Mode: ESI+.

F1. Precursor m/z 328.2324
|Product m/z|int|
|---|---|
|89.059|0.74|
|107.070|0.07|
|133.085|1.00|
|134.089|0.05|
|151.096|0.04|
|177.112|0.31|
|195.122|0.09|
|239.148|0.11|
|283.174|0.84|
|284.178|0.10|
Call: Tentatively CCOCCOCCOCCOCCOCCOCCO (C14H30O7, [M+NH4]+). Likely class: Organooxygen compounds. Estimated probability 0.62. RT = 154 s.
Ranked candidates for C14H30O7 [M+NH4]+: CCOCCOCCOCCOCCOCCOCCO 0.62 | not listed 0.38

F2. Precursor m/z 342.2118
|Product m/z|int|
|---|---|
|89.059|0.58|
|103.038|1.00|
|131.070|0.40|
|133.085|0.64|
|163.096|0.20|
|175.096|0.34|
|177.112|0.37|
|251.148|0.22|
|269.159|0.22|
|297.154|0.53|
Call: Tentatively CCOC(=O)COCCOCCOCCOCCOCCO or a related isomer (C14H28O8, [M+NH4]+). Estimated probability 0.51. RT = 159 s.
Ranked candidates for C14H28O8 [M+NH4]+: CCOC(=O)COCCOCCOCCOCCOCCO 0.42 | not listed 0.58

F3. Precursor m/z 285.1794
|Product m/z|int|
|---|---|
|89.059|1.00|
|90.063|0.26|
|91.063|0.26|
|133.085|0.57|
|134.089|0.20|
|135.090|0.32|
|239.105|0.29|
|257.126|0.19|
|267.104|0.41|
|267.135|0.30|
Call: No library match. Formula: undetermined. Low-mass fragments fit 133.085 C6H13O3+, 89.059 C4H9O2+. RT = 159 s

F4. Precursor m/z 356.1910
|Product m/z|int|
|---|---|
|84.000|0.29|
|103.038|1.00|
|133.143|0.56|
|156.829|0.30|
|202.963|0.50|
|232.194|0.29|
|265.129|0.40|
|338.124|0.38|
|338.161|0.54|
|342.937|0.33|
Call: Ion formula probably C14H30NO9+. This scan alone may not settle the call. RT = 162 s

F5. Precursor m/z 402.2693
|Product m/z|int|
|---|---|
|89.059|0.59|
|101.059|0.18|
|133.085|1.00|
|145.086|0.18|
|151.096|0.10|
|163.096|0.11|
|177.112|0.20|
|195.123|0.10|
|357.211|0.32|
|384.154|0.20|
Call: Ion C17H40NO9+, likely [M+NH4]+ of C17H36O9; structure open. Estimated probability 0.88. RT = 165 s

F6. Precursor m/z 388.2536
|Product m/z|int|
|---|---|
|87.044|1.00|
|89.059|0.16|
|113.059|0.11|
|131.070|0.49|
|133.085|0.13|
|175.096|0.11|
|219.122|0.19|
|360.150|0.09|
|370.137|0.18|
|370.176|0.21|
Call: Tentatively Octaethylene glycol, OCCOCCOCCOCCOCCOCCOCCOCCO or a related isomer (C16H34O9, [M+NH4]+). Estimated probability 0.62. RT = 166 s.
Ranked candidates for C16H34O9 [M+NH4]+: Octaethylene glycol, OCCOCCOCCOCCOCCOCCOCCOCCO 0.43 | not listed 0.57

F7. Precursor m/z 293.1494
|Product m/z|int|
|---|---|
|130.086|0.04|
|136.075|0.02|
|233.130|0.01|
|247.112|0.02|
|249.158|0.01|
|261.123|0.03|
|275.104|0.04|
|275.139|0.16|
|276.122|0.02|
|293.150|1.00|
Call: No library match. Formula: undetermined. Losses from the precursor: CH4O to 261.123. Low-mass fragments fit 136.075 C8H10NO+, 130.086 C6H12NO2+. RT = 169 s

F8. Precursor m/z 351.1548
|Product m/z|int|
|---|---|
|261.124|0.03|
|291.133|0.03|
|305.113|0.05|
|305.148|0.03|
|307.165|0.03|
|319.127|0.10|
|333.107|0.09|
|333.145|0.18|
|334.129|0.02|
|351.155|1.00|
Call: Ion formula probably C17H23N2O6+. RT = 169 s

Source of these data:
Source given for the study: environmental samples
Instrument: LTQ Orbitrap Elite
Run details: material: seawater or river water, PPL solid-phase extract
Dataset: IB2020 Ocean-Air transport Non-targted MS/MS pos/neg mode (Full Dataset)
